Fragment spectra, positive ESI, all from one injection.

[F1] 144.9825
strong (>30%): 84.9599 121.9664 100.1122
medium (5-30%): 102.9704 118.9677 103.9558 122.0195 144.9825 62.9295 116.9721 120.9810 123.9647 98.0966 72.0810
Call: Reads as inorganic or metal-containing ion. Retention time: 9.9 min.

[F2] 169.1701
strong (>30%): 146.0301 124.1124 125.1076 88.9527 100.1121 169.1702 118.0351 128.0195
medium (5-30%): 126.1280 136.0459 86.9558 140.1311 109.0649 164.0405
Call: Best ion formula, uncertain: C10H21N2+. This spectrum alone may not be enough to confirm it. Some main peaks are unassigned, so the spectrum may be mixed. Retention time: 10.0 min.

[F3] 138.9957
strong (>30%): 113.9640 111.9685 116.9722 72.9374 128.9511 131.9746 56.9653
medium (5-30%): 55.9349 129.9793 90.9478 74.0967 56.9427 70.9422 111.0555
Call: Reads as inorganic or metal-containing ion. Retention time: 10.0 min.

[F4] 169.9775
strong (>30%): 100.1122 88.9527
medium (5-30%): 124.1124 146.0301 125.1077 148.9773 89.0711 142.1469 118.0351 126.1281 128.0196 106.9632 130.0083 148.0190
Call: Likely iron adduct ion: FeC4H6N2O2+. This scan alone may not settle the call. Retention time: 10.0 min.

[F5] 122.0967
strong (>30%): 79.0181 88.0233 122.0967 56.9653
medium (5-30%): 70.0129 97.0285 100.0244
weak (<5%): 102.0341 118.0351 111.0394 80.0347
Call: Best ion formula, uncertain: C8H12N+. This spectrum alone may not be enough to confirm it. Some main peaks are unassigned, so the spectrum may be mixed. Retention time: 10.0 min.

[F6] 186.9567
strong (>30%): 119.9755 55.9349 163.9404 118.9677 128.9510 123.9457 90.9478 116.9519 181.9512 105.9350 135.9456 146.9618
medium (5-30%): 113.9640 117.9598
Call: Reads as inorganic or metal-containing ion. Retention time: 10.0 min.

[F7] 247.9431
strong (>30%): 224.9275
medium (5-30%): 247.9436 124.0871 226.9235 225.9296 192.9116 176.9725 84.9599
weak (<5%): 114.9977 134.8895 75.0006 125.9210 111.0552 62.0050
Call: Reads as inorganic or metal-containing ion. Retention time: 10.0 min.

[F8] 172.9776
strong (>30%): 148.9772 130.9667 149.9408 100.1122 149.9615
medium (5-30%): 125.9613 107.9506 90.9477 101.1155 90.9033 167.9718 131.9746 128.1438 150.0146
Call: Reads as inorganic or metal-containing ion. Retention time: 10.1 min.

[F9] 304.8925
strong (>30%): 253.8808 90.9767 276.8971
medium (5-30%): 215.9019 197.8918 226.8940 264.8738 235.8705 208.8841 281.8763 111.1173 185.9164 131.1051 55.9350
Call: Reads as inorganic or metal-containing ion. Retention time: 10.1 min.

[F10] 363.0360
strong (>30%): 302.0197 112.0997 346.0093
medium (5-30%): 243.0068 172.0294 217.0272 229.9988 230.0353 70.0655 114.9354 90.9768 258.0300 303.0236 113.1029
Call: Precursor loses NH3 to 346.0093. Candidate ion formulas, none certain: C10H17KN2O8P+ 0.72; C14H13ClN2NaO6+ 0.12. If right, neutral C10H17N2O8P, [M+K]+. Under C10H17KN2O8P+: fragments: 346.0093 C10H14KNO8P+, 302.0197 C9H14KNO6P+, 258.0300 C8H14KNO4P+, 243.0068 C9H8O6P+, 230.0353 C7H14KNO3P+, 229.9988 C6H10KNO4P+, 217.0272 C8H10O5P+, 70.0655 C4H8N+. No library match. Retention time: 10.1 min.

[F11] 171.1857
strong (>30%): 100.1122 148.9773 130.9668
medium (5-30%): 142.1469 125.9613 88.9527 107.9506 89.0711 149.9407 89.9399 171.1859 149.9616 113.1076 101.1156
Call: C10H23N2+; most likely C10H22N2 as [M+H]+. No structure assigned. Some main peaks are unassigned, so the spectrum may be mixed. Retention time: 10.1 min.

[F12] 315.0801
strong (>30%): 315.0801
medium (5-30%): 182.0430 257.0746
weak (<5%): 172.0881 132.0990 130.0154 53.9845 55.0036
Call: [M+Na]+ of C10H16N2O8; best candidate, uncertain: EDTA, O=C(O)CN(CCN(CC(=O)O)CC(=O)O)CC(=O)O. Likely class: Carboxylic acids and derivatives. Retention time: 10.2 min.
Peak assignments: 182.0430 C6H9NNaO4+; 257.0746 C8H14N2NaO6+ loss of C2H2O2; 315.0801 C10H16N2NaO8+ precursor
Chance of each structure for C10H16N2O8 [M+Na]+: EDTA, O=C(O)CN(CCN(CC(=O)O)CC(=O)O)CC(=O)O: 64%; not listed: 36%

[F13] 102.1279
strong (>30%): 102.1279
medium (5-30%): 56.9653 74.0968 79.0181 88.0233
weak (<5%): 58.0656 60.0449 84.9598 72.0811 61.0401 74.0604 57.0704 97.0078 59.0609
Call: C6H16N+; most likely C6H15N as [M+H]+. No structure assigned. Retention time: 10.2 min.

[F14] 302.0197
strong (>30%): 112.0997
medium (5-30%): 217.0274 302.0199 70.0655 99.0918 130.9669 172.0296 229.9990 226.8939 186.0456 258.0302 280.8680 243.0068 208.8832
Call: Low-mass fragments fit 99.0918 C5H11N2+, 70.0655 C4H8N+. Commonly read as 70.0655 (proline immonium), though other structures fit. Formula: undetermined. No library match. Retention time: 10.2 min.

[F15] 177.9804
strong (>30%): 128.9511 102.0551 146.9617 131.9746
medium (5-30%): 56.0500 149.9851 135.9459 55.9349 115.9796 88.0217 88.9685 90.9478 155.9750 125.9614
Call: Reads as inorganic or metal-containing ion. Retention time: 10.2 min.

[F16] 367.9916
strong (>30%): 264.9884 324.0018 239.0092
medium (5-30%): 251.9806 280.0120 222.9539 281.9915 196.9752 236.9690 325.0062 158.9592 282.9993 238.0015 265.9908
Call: Reads as metal adduct ion. Retention time: 10.2 min.

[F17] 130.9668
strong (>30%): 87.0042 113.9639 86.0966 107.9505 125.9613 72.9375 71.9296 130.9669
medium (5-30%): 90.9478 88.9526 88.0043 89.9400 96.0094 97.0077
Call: Likely iron adduct ion: FeC2H5NO2+. Retention time: 10.2 min.

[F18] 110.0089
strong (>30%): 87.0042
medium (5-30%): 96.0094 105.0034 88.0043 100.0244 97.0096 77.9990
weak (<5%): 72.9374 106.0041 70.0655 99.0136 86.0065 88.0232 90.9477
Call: Likely magnesium adduct ion: MgC3H4NO2+. Retention time: 10.2 min.

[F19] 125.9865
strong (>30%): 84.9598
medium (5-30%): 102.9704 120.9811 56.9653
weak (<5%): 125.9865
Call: Likely calcium adduct ion: CaC3H4NO2+. Retention time: 10.3 min.

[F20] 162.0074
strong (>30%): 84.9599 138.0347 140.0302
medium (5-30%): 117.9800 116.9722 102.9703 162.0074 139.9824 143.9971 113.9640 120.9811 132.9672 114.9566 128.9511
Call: Reads as inorganic or metal-containing ion. Retention time: 10.3 min.

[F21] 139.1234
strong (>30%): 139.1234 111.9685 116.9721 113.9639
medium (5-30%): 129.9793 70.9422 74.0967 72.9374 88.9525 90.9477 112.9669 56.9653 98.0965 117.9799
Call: Best ion formula, uncertain: C8H15N2+. This spectrum alone may not be enough to confirm it. Some main peaks are unassigned, so the spectrum may be mixed. Retention time: 10.3 min.

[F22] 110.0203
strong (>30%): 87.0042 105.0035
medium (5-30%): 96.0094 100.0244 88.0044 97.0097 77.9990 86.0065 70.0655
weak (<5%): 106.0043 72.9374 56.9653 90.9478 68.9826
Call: Likely magnesium adduct ion: MgC2H4N3O+. Retention time: 10.3 min.

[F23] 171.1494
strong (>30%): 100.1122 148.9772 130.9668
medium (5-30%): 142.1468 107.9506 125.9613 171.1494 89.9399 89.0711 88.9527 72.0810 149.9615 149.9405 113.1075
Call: C9H19N2O+; most likely C9H18N2O as [M+H]+. No structure assigned. Some main peaks are unassigned, so the spectrum may be mixed. Retention time: 10.3 min.

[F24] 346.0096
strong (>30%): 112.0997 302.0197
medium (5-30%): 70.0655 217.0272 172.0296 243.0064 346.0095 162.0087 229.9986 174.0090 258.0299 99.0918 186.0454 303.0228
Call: Precursor loses CO2 to 302.0197. Low-mass fragments fit 99.0918 C5H11N2+, 70.0655 C4H8N+. Commonly read as 70.0655 (proline immonium), though other structures fit. Formula: undetermined. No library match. Retention time: 10.4 min.

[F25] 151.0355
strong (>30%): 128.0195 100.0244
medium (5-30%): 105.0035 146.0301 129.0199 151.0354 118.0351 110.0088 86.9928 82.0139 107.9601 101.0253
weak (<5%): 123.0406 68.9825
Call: Likely magnesium adduct ion: MgC5H7N2O2+. Retention time: 10.4 min.

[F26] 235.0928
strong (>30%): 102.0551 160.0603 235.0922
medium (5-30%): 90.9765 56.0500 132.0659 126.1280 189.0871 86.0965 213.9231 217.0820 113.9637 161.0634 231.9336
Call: [M+H]+ of C8H14N2O6, probably Ethylenediaminetriacetic acid, O=C(O)CNCCN(CC(=O)O)CC(=O)O. Likely class: Carboxylic acids and derivatives. Retention time: 10.5 min.
Peak assignments: 56.0500 C3H6N+; 86.0965 C5H12N+; 102.0551 C4H8NO2+; 132.0659 C5H10NO3+; 160.0603 C6H10NO4+ loss of C2H5NO2; 189.0871 C7H13N2O4+ loss of CH2O2; 217.0820 C8H13N2O5+ loss of H2O; 235.0922 C8H15N2O6+ precursor
Chance of each structure for C8H14N2O6 [M+H]+: Ethylenediaminetriacetic acid, O=C(O)CNCCN(CC(=O)O)CC(=O)O: 73%; not listed: 27%

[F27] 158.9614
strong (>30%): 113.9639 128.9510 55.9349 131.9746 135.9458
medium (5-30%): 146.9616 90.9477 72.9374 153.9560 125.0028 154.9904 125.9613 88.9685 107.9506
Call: Reads as inorganic or metal-containing ion. Retention time: 10.5 min.

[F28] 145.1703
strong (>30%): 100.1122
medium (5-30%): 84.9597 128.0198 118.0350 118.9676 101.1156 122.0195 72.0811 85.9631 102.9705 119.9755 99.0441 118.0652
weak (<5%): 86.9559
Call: C8H21N2+; most likely C8H20N2 as [M+H]+. No structure assigned. Retention time: 10.5 min.
Peak assignments: 72.0811 C4H10N+ loss of C4H11N; 100.1122 C6H14N+ loss of C2H7N

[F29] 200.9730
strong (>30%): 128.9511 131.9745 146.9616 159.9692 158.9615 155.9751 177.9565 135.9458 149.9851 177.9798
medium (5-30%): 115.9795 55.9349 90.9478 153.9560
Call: Likely iron adduct ion: FeC5H7NO4+. Retention time: 10.5 min.

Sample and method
Organism or sample type: Rattus norvegicus
MS platform: Q Exactive
Sex: female
Project: Nicotine Feeding Response Metabolomics
